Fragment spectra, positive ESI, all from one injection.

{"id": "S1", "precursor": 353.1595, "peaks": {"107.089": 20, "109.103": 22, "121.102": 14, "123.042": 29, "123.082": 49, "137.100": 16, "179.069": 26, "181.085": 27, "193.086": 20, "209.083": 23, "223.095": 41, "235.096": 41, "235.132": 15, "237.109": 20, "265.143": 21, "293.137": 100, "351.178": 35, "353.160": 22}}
Best ion formula, uncertain: C16H26NaO7+. The call may need more than this one scan. (p = 0.54). RT 10.6 min.
Peak assignments: 107.089 C8H11+ | 109.103 C8H13+ | 123.082 C8H11O+ | 179.069 C8H12NaO3+ | 181.085 C8H14NaO3+ | 223.095 C10H16NaO4+ | 235.096 C11H16NaO4+ | 235.132 C12H20NaO3+ | 265.143 C13H22NaO4+ loss of C3H4O3 | 293.137 C14H22NaO5+ loss of C2H4O2 | 353.160 C16H26NaO7+ (precursor)

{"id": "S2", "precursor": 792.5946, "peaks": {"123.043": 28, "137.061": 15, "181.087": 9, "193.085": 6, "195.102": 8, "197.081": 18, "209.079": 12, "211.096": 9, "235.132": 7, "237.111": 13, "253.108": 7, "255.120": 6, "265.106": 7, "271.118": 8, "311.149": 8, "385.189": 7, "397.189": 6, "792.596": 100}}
Tentatively the lipid HexCer 38:2;O3 (C44H83NO9, [M+Na]+). Another ion of the same compound would help confirm this. (p = 0.69). RT 10.9 min.
Peak assignments: 193.085 C9H14NaO3+ | 211.096 C9H16NaO4+ | 235.132 C12H20NaO3+ | 237.111 C11H18NaO4+ | 792.596 C44H83NNaO9+ (precursor)

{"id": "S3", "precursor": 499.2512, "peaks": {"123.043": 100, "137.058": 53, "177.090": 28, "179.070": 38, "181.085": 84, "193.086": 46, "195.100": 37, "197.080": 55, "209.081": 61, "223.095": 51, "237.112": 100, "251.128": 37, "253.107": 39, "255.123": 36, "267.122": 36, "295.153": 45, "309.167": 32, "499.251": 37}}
Candidate ion formulas, none certain: C23H40NaO10+ (100% of fragment height). RT 12.2 min.

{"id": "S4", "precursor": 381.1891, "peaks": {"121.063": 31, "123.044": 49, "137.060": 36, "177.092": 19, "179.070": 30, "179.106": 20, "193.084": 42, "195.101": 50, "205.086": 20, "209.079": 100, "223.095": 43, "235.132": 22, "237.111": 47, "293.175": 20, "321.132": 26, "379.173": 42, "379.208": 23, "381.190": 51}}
C18H30NaO7+; most likely C18H30O7 as [M+Na]+. No structure assigned. A better scan would help confirm this. (p = 0.84). RT 12.5 min.
Peak assignments: 121.063 C6H10NaO+ | 179.106 C9H16NaO2+ | 193.084 C9H14NaO3+ | 195.101 C9H16NaO3+ | 223.095 C10H16NaO4+ | 235.132 C12H20NaO3+ | 237.111 C11H18NaO4+ | 321.132 C15H22NaO6+ loss of C3H8O | 381.190 C18H30NaO7+ (precursor)

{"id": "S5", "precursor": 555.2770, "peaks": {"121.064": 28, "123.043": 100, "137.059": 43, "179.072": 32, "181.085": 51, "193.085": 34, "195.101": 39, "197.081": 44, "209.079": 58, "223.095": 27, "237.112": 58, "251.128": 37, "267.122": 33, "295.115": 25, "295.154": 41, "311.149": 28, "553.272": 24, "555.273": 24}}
Candidate ion formulas, none certain: C26H44NaO11+ (100% of fragment height). RT 12.6 min.

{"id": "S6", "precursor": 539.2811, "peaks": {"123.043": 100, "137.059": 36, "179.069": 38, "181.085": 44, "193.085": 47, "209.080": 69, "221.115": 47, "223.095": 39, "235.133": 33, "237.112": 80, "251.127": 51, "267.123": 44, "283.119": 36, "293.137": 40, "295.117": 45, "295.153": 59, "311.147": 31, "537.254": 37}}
Candidate ion formulas, none certain: C27H43N2O7S+ (95% of fragment height). RT 12.6 min.

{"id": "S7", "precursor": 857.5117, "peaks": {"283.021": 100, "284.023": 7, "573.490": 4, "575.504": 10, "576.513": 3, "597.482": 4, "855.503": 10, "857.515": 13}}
Likely the lipid PI 34:2 (C43H79O13P, [M+Na]+). (p = 0.71). RT 13.1 min.

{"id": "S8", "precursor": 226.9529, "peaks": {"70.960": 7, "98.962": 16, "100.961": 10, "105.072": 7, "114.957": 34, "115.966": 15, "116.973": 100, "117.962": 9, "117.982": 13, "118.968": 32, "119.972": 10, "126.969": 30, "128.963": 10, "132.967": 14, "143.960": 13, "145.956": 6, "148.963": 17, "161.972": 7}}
Reads as inorganic or metal-containing ion. (p = 0.80). RT 13.2 min.

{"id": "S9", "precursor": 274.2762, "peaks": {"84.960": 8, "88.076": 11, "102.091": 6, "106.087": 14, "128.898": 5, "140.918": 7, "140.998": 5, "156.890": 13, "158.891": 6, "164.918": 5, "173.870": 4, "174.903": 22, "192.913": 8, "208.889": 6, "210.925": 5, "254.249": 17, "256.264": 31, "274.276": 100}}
Best ion formula, uncertain: C16H36NO2+. RT 13.3 min.

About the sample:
Organism or sample type: Zea mays
Instrument: maXis
Preparation in this study: Foodomics extraction protocol for silage samples; LC-MS on a maXis QTOF instrument.
Treatment: before ensiling
Material: corn silage
Data set: Corn silage samples 2017-2018
Accession: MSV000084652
